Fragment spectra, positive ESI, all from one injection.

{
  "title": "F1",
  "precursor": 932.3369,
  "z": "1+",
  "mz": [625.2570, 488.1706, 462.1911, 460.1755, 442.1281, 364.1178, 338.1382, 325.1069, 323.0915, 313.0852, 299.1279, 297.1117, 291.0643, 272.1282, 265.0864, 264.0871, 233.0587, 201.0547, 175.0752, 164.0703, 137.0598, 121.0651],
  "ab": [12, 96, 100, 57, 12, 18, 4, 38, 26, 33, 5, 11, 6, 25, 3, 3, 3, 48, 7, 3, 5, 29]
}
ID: Likely formula C46H53N5O14S ([M+H]+, ion C46H54N5O14S+). RT 308 s.
Chance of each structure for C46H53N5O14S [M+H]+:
  COc1cc(C(SCC(NC(=O)CCC(N)C(=O)O)C(=O)NCC(=O)O)C2C(=O)N(CCc3ccc(O)cc3)C(c3ccc(O)c(OC)c3)C2C(=O)NCCc2ccc(O)cc2)ccc1O (in silico): 6%
  COc1cc(C=C(C(=O)NCCc2ccc(O)cc2)C(C(=O)NCCc2ccc(O)cc2)C(SCC(NC(=O)CCC(N)C(=O)O)C(=O)NCC(=O)O)c2ccc(O)c(OC)c2)ccc1O (in silico): 5%
  none of these: 89%
Annotated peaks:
  121.0651: C8H9O+
  137.0598: C8H9O2+
  175.0752: C11H11O2+
  313.0852: C13H17N2O5S+

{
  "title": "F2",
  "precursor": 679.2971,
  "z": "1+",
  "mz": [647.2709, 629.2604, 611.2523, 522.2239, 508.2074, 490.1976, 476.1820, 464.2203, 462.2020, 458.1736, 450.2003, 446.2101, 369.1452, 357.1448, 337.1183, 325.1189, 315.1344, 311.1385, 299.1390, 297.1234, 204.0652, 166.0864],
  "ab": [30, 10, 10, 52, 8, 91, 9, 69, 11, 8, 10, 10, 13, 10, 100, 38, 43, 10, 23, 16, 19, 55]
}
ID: Tentatively Hv-NCC-1, COC(=O)C1C(=O)c2c([nH]c(Cc3[nH]c(C=O)c(C)c3CCO)c2C)C1c1[nH]c(CC2NC(=O)C(C(O)CO)=C2C)c(C)c1CCC(=O)O (C35H42N4O10, [M+H]+). Likely class: Tetrapyrroles and derivatives. RT 309 s.
Chance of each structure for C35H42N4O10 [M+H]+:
  Hv-NCC-1, COC(=O)C1C(=O)c2c([nH]c(Cc3[nH]c(C=O)c(C)c3CCO)c2C)C1c1[nH]c(CC2NC(=O)C(C(O)CO)=C2C)c(C)c1CCC(=O)O: 53%
  none of these: 47%
Annotated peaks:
  166.0864: C9H12NO2+
  204.0652: C11H10NO3+
  297.1234: C17H17N2O3+
  299.1390: C17H19N2O3+
  311.1385: C18H19N2O3+
  315.1344: C17H19N2O4+
  325.1189: C18H17N2O4+
  337.1183: C19H17N2O4+
  357.1448: C19H21N2O5+
  369.1452: C20H21N2O5+
  462.2020: C26H28N3O5+
  476.1820: C26H26N3O6+
  490.1976: C27H28N3O6+
  508.2074: C27H30N3O7+
  522.2239: C28H32N3O7+
  611.2523: C34H35N4O7+ loss of CH8O3
  629.2604: C34H37N4O8+ loss of CH6O2
  647.2709: C34H39N4O9+ loss of CH4O

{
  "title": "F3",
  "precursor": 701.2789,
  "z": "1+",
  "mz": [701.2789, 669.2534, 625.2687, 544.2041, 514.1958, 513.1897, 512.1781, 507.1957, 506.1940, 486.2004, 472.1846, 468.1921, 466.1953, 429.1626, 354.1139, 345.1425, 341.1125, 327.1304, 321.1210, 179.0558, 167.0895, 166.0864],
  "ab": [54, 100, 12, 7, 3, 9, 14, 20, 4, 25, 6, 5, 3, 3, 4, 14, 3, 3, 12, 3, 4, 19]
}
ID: Tentatively Hv-NCC-1, COC(=O)C1C(=O)c2c([nH]c(Cc3[nH]c(C=O)c(C)c3CCO)c2C)C1c1[nH]c(CC2NC(=O)C(C(O)CO)=C2C)c(C)c1CCC(=O)O or a related isomer (C35H42N4O10, [M+Na]+). Likely class: Tetrapyrroles and derivatives. RT 309 s.
Chance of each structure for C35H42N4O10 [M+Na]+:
  Hv-NCC-1, COC(=O)C1C(=O)c2c([nH]c(Cc3[nH]c(C=O)c(C)c3CCO)c2C)C1c1[nH]c(CC2NC(=O)C(C(O)CO)=C2C)c(C)c1CCC(=O)O: 34%
  none of these: 66%
Annotated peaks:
  166.0864: C9H12NO2+
  321.1210: C17H18N2NaO3+
  345.1425: C16H22N2NaO5+
  468.1921: C28H26N3O4+
  472.1846: C25H27N3NaO5+
  486.2004: C26H29N3NaO5+
  507.1957: C22H32N2NaO10+
  513.1897: C29H30NaO7+
  669.2534: C34H38N4NaO9+ loss of CH4O
  701.2789: C35H42N4NaO10+ (precursor)

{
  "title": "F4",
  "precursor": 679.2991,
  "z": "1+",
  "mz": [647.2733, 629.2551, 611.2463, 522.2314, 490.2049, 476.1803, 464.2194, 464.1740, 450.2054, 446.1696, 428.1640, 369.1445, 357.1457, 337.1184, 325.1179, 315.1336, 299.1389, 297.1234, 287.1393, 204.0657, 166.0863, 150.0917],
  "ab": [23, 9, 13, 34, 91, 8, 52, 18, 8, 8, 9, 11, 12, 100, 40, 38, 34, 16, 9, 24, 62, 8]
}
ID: Likely formula C35H42N4O10 ([M+H]+, ion C35H43N4O10+). This scan alone may not settle the call. RT 310 s.
Chance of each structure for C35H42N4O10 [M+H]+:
  Hv-NCC-1, COC(=O)C1C(=O)c2c([nH]c(Cc3[nH]c(C=O)c(C)c3CCO)c2C)C1c1[nH]c(CC2NC(=O)C(C(O)CO)=C2C)c(C)c1CCC(=O)O: 40%
  none of these: 60%
Annotated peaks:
  150.0917: C9H12NO+
  166.0863: C9H12NO2+
  204.0657: C11H10NO3+
  287.1393: C16H19N2O3+
  297.1234: C17H17N2O3+
  299.1389: C17H19N2O3+
  315.1336: C17H19N2O4+
  325.1179: C18H17N2O4+
  337.1184: C19H17N2O4+
  357.1457: C19H21N2O5+
  369.1445: C20H21N2O5+
  464.2194: C26H30N3O5+
  522.2314: C24H34N4O9+•
  647.2733: C34H39N4O9+ loss of CH4O

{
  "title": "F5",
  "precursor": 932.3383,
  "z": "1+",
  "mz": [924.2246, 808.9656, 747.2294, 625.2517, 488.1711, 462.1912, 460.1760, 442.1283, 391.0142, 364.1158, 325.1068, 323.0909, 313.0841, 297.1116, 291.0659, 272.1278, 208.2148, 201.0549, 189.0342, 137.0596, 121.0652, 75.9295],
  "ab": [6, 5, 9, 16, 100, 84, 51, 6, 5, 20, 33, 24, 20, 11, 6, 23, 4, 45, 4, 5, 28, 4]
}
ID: Likely formula C46H53N5O14S ([M+H]+, ion C46H54N5O14S+). RT 310 s.
Chance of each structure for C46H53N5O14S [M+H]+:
  COc1cc(C(SCC(NC(=O)CCC(N)C(=O)O)C(=O)NCC(=O)O)C2C(=O)N(CCc3ccc(O)cc3)C(c3ccc(O)c(OC)c3)C2C(=O)NCCc2ccc(O)cc2)ccc1O (in silico): 6%
  COc1cc(C=C(C(=O)NCCc2ccc(O)cc2)C(C(=O)NCCc2ccc(O)cc2)C(SCC(NC(=O)CCC(N)C(=O)O)C(=O)NCC(=O)O)c2ccc(O)c(OC)c2)ccc1O (in silico): 5%
  none of these: 89%
Annotated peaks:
  121.0652: C8H9O+
  137.0596: C8H9O2+
  364.1158: C25H18NS+

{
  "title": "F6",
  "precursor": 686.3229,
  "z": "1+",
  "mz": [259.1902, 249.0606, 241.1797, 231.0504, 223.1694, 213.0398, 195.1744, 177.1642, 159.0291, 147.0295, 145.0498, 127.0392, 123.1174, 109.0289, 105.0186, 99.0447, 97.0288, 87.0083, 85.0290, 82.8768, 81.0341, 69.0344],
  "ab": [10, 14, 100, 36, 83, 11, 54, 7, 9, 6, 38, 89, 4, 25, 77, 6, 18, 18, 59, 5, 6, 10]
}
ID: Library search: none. No formula scored well. Low-mass fragments fit 159.0291 C6H7O5+, 145.0498 C6H9O4+, 127.0392 C6H7O3+, 109.0289 C6H5O2+, 105.0186 C3H5O4+, 99.0447 C5H7O2+, 97.0288 C5H5O2+, 85.0290 C4H5O2+. RT 311 s.

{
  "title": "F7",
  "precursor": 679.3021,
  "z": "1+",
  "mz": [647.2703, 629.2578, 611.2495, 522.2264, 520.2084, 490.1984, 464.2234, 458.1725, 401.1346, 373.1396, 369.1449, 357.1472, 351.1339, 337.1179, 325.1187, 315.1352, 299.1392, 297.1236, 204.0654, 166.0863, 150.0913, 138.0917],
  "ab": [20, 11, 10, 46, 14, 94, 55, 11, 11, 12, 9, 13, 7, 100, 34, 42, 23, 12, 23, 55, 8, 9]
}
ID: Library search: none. Ranked ion formulas (unconfirmed): C40H43N2O8+ 0.09. Low-mass fragments fit 150.0913 C9H12NO+, 138.0917 C8H12NO+. RT 311 s.

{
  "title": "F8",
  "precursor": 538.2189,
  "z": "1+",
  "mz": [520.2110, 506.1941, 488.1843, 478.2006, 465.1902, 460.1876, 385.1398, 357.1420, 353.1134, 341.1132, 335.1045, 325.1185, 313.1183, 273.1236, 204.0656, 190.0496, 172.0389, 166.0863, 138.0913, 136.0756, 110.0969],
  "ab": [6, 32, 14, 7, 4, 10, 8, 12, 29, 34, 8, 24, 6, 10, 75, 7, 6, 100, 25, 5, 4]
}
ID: Likely formula C28H31N3O8 ([M+H]+, ion C28H32N3O8+). RT 312 s.
Annotated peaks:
  136.0756: C8H10NO+
  138.0913: C8H12NO+
  166.0863: C9H12NO2+
  172.0389: C10H6NO2+
  190.0496: C10H8NO3+
  204.0656: C11H10NO3+
  273.1236: C15H17N2O3+
  313.1183: C17H17N2O4+
  325.1185: C18H17N2O4+
  341.1132: C18H17N2O5+
  353.1134: C19H17N2O5+
  357.1420: C16H23NO8+•
  385.1398: C20H21N2O6+
  460.1876: C26H26N3O5+ loss of C2H6O3
  506.1941: C27H28N3O7+ loss of CH4O

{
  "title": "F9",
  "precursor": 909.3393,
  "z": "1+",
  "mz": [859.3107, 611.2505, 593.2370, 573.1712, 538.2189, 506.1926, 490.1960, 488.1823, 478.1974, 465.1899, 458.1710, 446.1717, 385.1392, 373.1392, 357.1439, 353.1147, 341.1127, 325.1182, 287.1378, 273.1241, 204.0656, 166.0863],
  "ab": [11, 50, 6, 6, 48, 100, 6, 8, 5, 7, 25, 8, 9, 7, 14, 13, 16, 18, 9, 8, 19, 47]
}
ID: Best ion formula, uncertain: C44H53N4O17+. This ion alone may not settle the call. RT 314 s.
Annotated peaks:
  166.0863: C9H12NO2+
  204.0656: C11H10NO3+
  273.1241: C15H17N2O3+
  325.1182: C18H17N2O4+
  341.1127: C18H17N2O5+
  357.1439: C19H21N2O5+
  373.1392: C19H21N2O6+
  385.1392: C20H21N2O6+
  446.1717: C25H24N3O5+
  458.1710: C26H24N3O5+
  478.1974: C26H28N3O6+
  488.1823: C27H26N3O6+
  506.1926: C27H28N3O7+
  538.2189: C28H32N3O8+
  573.1712: C27H29N2O12+

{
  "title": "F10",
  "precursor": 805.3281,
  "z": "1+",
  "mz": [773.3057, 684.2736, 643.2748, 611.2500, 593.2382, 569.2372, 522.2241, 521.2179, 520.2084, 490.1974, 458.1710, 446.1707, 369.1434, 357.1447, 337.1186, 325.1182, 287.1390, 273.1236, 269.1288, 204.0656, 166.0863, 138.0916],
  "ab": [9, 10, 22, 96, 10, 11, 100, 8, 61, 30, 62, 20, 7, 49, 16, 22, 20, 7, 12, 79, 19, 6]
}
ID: Likely Ep-PxB-5, C=CC1=C(C)C(=Cc2[nH]c(C3c4[nH]c(Cc5[nH]c(C=O)c(C)c5CCOC5OC(CO)C(O)C(O)C5O)c(C)c4C(=O)C3C(=O)OC)c(CCC(=O)O)c2C)NC1=O or a close isomer (C41H48N4O13, [M+H]+). Likely class: Tetrapyrroles and derivatives. RT 315 s.
Chance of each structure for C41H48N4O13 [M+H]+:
  Ep-PxB-5, C=CC1=C(C)C(=Cc2[nH]c(C3c4[nH]c(Cc5[nH]c(C=O)c(C)c5CCOC5OC(CO)C(O)C(O)C5O)c(C)c4C(=O)C3C(=O)OC)c(CCC(=O)O)c2C)NC1=O: 77%
  none of these: 23%
Annotated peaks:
  138.0916: C8H12NO+
  166.0863: C9H12NO2+
  204.0656: C11H10NO3+
  269.1288: C16H17N2O2+
  273.1236: C15H17N2O3+
  287.1390: C16H19N2O3+
  325.1182: C18H17N2O4+
  337.1186: C19H17N2O4+
  357.1447: C19H21N2O5+
  446.1707: C25H24N3O5+
  458.1710: C26H24N3O5+
  490.1974: C27H28N3O6+
  520.2084: C28H30N3O7+
  522.2241: C28H32N3O7+
  593.2382: C33H37O10+
  643.2748: C34H43O12+
  773.3057: C40H45N4O12+ loss of CH4O

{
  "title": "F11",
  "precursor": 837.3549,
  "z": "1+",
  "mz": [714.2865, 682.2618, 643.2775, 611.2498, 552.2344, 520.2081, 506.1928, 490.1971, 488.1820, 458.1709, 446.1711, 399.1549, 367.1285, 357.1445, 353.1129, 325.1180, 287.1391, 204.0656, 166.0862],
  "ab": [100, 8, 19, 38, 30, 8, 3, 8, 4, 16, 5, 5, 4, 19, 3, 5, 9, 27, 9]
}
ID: Likely formula C42H52N4O14 ([M+H]+, ion C42H53N4O14+). Likely class: Tetrapyrroles and derivatives. RT 315 s.
Annotated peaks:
  166.0862: C9H12NO2+
  204.0656: C11H10NO3+
  287.1391: C16H19N2O3+
  325.1180: C18H17N2O4+
  357.1445: C19H21N2O5+
  367.1285: C20H19N2O5+
  399.1549: C21H23N2O6+
  446.1711: C25H24N3O5+
  458.1709: C26H24N3O5+
  488.1820: C27H26N3O6+
  490.1971: C27H28N3O6+
  520.2081: C28H30N3O7+
  552.2344: C29H34N3O8+
  682.2618: C34H40N3O12+
  714.2865: C35H44N3O13+

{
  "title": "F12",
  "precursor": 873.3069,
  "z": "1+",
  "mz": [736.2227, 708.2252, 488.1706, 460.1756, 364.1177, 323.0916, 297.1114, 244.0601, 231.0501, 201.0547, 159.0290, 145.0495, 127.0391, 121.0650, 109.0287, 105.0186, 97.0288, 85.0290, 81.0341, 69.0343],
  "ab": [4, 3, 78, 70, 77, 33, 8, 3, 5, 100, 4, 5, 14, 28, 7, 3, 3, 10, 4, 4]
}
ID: Best ion formula, uncertain: C43H50N2NaO16+. This ion alone may not settle the call. RT 315 s.
Annotated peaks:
  85.0290: C4H5O2+
  109.0287: C6H5O2+
  121.0650: C8H9O+
  127.0391: C6H7O3+
  145.0495: C6H9O4+
  201.0547: C12H9O3+
  231.0501: C9H11O7+
  323.0916: C19H15O5+
  364.1177: C21H18NO5+
  460.1756: C27H26NO6+
  488.1706: C28H26NO7+

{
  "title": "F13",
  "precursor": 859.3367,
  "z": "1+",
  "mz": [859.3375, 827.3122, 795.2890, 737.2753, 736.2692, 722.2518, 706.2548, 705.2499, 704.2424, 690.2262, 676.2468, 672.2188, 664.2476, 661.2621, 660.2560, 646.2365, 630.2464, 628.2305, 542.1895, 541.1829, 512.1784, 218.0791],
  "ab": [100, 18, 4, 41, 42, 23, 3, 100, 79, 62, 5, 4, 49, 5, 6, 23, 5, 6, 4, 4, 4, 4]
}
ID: Best ion formula, uncertain: C42H52N4NaO14+. Likely class: Tetrapyrroles and derivatives. This ion alone may not settle the call. RT 315 s.
Annotated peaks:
  218.0791: C10H13NNaO3+
  628.2305: C34H34N3O9+
  646.2365: C32H37N3NaO10+
  664.2476: C32H39N3NaO11+
  690.2262: C33H37N3NaO12+
  704.2424: C34H39N3NaO12+
  705.2499: C34H40N3NaO12+•
  736.2692: C35H43N3NaO13+
  827.3122: C41H48N4NaO13+ loss of CH4O
  859.3375: C42H52N4NaO14+ (precursor)

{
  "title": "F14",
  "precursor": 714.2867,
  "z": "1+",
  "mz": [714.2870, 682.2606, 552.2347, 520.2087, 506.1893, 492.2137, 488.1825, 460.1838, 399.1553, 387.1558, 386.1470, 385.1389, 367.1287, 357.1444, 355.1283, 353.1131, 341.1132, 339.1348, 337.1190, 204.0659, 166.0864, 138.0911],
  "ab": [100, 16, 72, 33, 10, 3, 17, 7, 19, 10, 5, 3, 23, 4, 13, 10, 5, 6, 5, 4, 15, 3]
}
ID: Likely formula C35H43N3O13 ([M+H]+, ion C35H44N3O13+). This scan alone may not settle the call. RT 316 s.
Annotated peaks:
  138.0911: C8H12NO+
  166.0864: C9H12NO2+
  204.0659: C11H10NO3+
  337.1190: C19H17N2O4+
  339.1348: C19H19N2O4+
  341.1132: C18H17N2O5+
  353.1131: C19H17N2O5+
  355.1283: C19H19N2O5+
  357.1444: C19H21N2O5+
  367.1287: C20H19N2O5+
  385.1389: C20H21N2O6+
  387.1558: C20H23N2O6+
  399.1553: C21H23N2O6+
  460.1838: C23H28N2O8+•
  488.1825: C27H26N3O6+
  492.2137: C27H30N3O6+
  506.1893: C24H30N2O10+•
  520.2087: C28H30N3O7+
  552.2347: C29H34N3O8+
  682.2606: C34H40N3O12+ loss of CH4O
  714.2870: C35H44N3O13+ (precursor)

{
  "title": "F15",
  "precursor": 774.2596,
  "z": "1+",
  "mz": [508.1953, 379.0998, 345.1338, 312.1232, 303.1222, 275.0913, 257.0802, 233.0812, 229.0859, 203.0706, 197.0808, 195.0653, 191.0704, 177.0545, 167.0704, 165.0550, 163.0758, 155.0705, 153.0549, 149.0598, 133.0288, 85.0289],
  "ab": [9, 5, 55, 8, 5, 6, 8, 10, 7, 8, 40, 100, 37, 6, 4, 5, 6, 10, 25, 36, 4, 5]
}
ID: Best ion formula, uncertain: C37H44NO17+. RT 316 s.
Annotated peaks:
  85.0289: C4H5O2+
  133.0288: C8H5O2+
  149.0598: C9H9O2+
  153.0549: C8H9O3+
  155.0705: C8H11O3+
  163.0758: C10H11O2+
  165.0550: C9H9O3+
  167.0704: C9H11O3+
  177.0545: C10H9O3+
  191.0704: C11H11O3+
  195.0653: C10H11O4+
  197.0808: C10H13O4+
  203.0706: C12H11O3+
  229.0859: C14H13O3+
  233.0812: C13H13O4+
  257.0802: C15H13O4+
  275.0913: C15H15O5+
  303.1222: C17H19O5+
  312.1232: C18H18NO4+
  345.1338: C19H21O6+

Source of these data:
Source given for the study: Viridiplantae
MS platform: Orbitrap Fusion
Run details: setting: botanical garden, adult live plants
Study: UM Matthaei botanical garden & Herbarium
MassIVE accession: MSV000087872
